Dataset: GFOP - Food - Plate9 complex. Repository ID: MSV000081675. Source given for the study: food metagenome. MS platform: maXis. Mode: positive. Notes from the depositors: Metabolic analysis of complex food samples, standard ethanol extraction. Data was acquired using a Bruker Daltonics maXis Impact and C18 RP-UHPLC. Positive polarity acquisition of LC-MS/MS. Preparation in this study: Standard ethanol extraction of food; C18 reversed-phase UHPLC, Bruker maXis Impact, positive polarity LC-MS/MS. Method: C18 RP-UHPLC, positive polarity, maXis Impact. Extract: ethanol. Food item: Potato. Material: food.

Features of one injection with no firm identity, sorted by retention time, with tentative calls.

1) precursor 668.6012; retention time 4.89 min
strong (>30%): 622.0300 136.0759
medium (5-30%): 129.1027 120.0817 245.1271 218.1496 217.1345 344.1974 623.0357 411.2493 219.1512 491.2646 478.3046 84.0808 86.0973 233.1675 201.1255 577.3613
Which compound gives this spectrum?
Low-mass fragments fit 129.1027 C6H13N2O+, 120.0817 C8H10N+, 86.0973 C5H12N+, 84.0808 C5H10N+. No formula scored well. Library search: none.

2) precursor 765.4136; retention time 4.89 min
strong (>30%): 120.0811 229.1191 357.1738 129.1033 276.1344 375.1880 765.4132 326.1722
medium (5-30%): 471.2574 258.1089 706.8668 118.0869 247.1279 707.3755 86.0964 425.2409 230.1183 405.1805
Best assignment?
Low-mass fragments fit 129.1033 C6H13N2O+, 120.0811 C8H10N+, 118.0869 C5H12NO2+, 86.0964 C5H12N+. No formula scored well. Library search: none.

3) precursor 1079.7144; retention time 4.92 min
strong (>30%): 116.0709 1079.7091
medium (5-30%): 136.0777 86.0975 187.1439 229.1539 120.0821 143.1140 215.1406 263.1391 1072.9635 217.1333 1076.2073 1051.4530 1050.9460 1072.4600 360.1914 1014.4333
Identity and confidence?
Low-mass fragments fit 116.0709 C5H10NO2+, 86.0975 C5H12N+. No formula scored well. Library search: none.

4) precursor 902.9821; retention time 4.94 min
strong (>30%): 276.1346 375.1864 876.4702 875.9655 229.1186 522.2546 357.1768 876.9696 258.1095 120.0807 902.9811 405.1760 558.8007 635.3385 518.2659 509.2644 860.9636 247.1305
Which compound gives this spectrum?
Low-mass fragments fit 120.0807 C8H10N+. No formula scored well. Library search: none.

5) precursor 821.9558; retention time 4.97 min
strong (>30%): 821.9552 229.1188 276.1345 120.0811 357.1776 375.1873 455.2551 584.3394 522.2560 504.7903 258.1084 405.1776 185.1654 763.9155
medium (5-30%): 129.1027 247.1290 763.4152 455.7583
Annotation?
Low-mass fragments fit 129.1027 C6H13N2O+, 120.0811 C8H10N+. No formula scored well. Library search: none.

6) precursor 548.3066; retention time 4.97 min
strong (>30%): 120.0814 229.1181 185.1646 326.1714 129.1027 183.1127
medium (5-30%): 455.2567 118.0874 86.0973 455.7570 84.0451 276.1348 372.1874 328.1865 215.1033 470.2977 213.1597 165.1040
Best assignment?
Low-mass fragments fit 129.1027 C6H13N2O+, 120.0814 C8H10N+, 118.0874 C5H12NO2+, 86.0973 C5H12N+, 84.0451 C4H6NO+. No formula scored well. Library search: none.

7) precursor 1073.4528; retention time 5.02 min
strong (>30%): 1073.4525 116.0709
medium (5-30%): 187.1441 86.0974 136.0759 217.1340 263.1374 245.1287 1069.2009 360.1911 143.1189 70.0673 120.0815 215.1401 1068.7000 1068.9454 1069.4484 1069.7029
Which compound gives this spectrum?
Low-mass fragments fit 143.1189 C7H15N2O+, 120.0815 C8H10N+, 116.0709 C5H10NO2+, 86.0974 C5H12N+. No formula scored well. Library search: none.

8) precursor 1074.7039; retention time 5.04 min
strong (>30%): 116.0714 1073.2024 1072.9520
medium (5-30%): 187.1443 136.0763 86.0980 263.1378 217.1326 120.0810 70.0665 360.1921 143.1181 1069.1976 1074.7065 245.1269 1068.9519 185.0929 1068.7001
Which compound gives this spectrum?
Low-mass fragments fit 136.0763 C8H10NO+, 120.0810 C8H10N+, 116.0714 C5H10NO2+. No formula scored well. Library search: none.

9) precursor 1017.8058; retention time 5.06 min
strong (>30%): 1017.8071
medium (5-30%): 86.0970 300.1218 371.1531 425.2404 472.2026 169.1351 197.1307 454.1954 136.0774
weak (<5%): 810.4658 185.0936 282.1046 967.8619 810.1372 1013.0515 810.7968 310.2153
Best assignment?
Low-mass fragments fit 86.0970 C5H12N+. No formula scored well. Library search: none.

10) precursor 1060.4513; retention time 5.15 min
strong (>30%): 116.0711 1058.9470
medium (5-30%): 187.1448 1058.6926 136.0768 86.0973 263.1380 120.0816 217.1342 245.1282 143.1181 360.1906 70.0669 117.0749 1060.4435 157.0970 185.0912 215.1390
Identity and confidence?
Low-mass fragments fit 136.0768 C8H10NO+, 120.0816 C8H10N+, 116.0711 C5H10NO2+, 86.0973 C5H12N+. No formula scored well. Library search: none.

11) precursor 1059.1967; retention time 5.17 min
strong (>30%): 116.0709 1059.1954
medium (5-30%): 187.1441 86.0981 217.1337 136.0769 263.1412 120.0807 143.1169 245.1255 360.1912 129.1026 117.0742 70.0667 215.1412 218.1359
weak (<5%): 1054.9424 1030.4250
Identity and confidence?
Low-mass fragments fit 136.0769 C8H10NO+, 120.0807 C8H10N+, 116.0709 C5H10NO2+. No formula scored well. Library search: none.

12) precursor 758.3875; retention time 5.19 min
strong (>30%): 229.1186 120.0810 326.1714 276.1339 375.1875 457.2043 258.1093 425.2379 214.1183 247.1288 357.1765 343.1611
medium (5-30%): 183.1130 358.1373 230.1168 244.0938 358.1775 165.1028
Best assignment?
Low-mass fragments fit 165.1028 C9H13N2O+, 120.0810 C8H10N+. No formula scored well. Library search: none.

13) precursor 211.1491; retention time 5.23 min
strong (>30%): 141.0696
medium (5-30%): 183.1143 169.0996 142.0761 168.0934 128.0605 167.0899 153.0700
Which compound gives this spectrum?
Formula candidates: C16H19+ 0.85. Assuming C16H19+: fragments: 153.0700 C12H9+, 141.0696 C11H9+. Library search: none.

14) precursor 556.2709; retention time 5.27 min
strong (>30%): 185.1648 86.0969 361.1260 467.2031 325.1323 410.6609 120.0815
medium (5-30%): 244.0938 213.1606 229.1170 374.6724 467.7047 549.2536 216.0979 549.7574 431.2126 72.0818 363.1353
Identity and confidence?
Low-mass fragments fit 120.0815 C8H10N+, 86.0969 C5H12N+, 72.0818 C4H10N+. No formula scored well. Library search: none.

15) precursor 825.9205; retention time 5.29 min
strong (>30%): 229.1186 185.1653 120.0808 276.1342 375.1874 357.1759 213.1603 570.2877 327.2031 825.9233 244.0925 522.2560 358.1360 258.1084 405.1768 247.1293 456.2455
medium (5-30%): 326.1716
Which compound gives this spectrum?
Low-mass fragments fit 120.0808 C8H10N+. No formula scored well. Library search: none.

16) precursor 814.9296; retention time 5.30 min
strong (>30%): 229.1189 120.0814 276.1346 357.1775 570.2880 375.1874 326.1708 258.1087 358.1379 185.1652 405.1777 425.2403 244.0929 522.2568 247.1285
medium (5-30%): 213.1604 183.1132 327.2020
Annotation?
Low-mass fragments fit 120.0814 C8H10N+. No formula scored well. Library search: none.

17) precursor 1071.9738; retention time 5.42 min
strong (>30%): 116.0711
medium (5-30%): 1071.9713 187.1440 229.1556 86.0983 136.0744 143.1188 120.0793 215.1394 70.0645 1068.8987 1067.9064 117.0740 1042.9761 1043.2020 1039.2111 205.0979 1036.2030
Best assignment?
Low-mass fragments fit 143.1188 C7H15N2O+, 116.0711 C5H10NO2+. No formula scored well. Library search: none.

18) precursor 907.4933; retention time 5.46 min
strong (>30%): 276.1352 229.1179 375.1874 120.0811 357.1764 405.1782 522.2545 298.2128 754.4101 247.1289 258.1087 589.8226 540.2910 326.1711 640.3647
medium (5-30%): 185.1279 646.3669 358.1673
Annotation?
Low-mass fragments fit 120.0811 C8H10N+. No formula scored well. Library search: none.

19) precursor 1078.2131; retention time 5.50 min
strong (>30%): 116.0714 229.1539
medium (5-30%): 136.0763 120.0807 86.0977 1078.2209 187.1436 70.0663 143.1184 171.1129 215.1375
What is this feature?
Low-mass fragments fit 143.1184 C7H15N2O+, 136.0763 C8H10NO+, 120.0807 C8H10N+, 116.0714 C5H10NO2+. No formula scored well. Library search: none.

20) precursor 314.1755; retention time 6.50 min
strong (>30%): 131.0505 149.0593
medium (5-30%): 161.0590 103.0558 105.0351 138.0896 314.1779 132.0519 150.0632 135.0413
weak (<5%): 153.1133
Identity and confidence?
Ion formula C19H24NO3+; adduct and structure open. A better scan would help confirm this.
Peak formulas, by exact mass: 131.0505 C9H7O+; 149.0593 C9H9O2+; 314.1779 C19H24NO3+ precursor

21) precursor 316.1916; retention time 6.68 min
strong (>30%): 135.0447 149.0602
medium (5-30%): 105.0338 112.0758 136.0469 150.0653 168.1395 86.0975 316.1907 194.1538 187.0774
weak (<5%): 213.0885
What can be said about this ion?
Likely piperettine, O=C(CCCCC=Cc1ccc2c(c1)OCO2)N1CCCCC1 (C19H25NO3, [M+H]+). Class: Benzodioxoles.
Structure candidates for C19H25NO3 [M+H]+, most likely first: piperettine, O=C(CCCCC=Cc1ccc2c(c1)OCO2)N1CCCCC1, p=0.78; none of these, p=0.22
Peak formulas, by exact mass: 86.0975 C5H12N+ (*N1CCCCC1); 105.0338 C7H5O+; 112.0758 C6H10NO+ (*C(=O)N1CCCCC1); 135.0447 C8H7O2+; 149.0602 C9H9O2+ (*C=Cc1ccc2c(c1)OCO2); 168.1395 C10H18NO+ (*CCCCC(=O)N1CCCCC1); 194.1538 C12H20NO+ (*C=CCCCCC(=O)N1CCCCC1); 316.1907 C19H26NO3+ precursor

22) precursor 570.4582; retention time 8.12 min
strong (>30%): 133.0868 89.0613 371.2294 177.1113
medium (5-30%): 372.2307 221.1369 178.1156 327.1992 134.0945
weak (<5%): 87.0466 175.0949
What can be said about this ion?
Ion C29H64NO9+, likely [M+NH4]+ of C29H60O9; structure open. Class: Organooxygen compounds. A better scan would help confirm this.
Structure candidates for C29H60O9 [M+NH4]+, most likely first: CCCCCCCCCCCC(C)OCCOCCOCCOCCOCCOCCOCCOCCO, p=0.22; CCCCCCCCCCCCCOCCOCCOCCOCCOCCOCCOCCOCCO, p=0.15; none of these, p=0.63
Peak formulas, by exact mass: 133.0868 C6H13O3+; 371.2294 C16H35O9+

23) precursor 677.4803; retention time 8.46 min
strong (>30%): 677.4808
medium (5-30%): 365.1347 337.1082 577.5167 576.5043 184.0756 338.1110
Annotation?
Ion formula probably C34H70NaO11+. This ion alone may not settle the call.

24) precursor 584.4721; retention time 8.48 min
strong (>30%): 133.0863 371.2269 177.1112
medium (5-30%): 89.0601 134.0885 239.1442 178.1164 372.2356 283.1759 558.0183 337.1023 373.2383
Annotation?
Ion C30H66NO9+, likely [M+NH4]+ of C30H62O9; structure open. A better scan would help confirm this.
Structure candidates for C30H62O9 [M+NH4]+, most likely first: CCCCCCCCCCCCCCOCCOCCOCCOCCOCCOCCOCCOCCO, p=0.31; CCCCCCCCCCCCC(C)OCCOCCOCCOCCOCCOCCOCCOCCO (in silico), p=0.03; none of these, p=0.66
Peak formulas, by exact mass: 89.0601 C4H9O2+; 133.0863 C6H13O3+; 239.1442 C17H19O+; 283.1759 C12H27O7+

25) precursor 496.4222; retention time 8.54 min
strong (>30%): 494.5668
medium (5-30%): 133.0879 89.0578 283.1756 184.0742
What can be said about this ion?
Ion formula probably C26H58NO7+. A better scan would help confirm this. Much of the strong signal is not assigned to this ion.
